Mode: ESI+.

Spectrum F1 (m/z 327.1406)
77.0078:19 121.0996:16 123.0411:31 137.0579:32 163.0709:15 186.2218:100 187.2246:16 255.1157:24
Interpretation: Ion formula probably C14H24NaO7+. This spectrum alone may not be enough to confirm it. Retention time: 7.2 min.

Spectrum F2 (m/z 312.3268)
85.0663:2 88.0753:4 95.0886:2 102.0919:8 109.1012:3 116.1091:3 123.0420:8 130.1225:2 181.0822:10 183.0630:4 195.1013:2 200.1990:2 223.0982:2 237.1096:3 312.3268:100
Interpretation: Composition C20H42NO+; not identified further. This scan alone may not settle the call. Retention time: 8.8 min.

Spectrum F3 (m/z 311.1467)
121.0623:18 [C6H10NaO+] 123.0419:37 169.0492:9 [C8H9O4+] 175.0346:7 179.0676:23 [C8H12NaO3+] 181.0831:100 [C8H14NaO3+] 183.0643:24 193.0825:8 195.1004:7 [C9H16NaO3+] 197.0786:11 [C8H14NaO4+] 221.1214:8 223.0942:9 [C10H16NaO4+ (loss of C4H8O2)] 237.1098:9 [C11H18NaO4+ (loss of C3H6O2)] 251.0903:9 [C11H16NaO5+ (loss of C3H8O)] 251.1250:14 [C12H20NaO4+ (loss of C2H4O2)] 253.1049:6 [C11H18NaO5+ (loss of C3H6O)] 253.1436:20 [C14H21O4+ (loss of H3NaO2)] 254.1435:6 268.3029:7 309.1320:26 309.1639:21 311.1470:20 [precursor]
Interpretation: Ion formula probably C14H24NaO6+. This spectrum alone may not be enough to confirm it. Retention time: 10.4 min.

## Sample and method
Organism or sample type: Ceratotherium simum simum
Acquired on: maXis
Study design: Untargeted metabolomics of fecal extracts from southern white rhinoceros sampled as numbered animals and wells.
This injection: method: C18 RP-UHPLC, positive mode, Bruker maXis Impact; extract: methanol; material: feces
Project: SD Zoo - TheWilds - Maxis
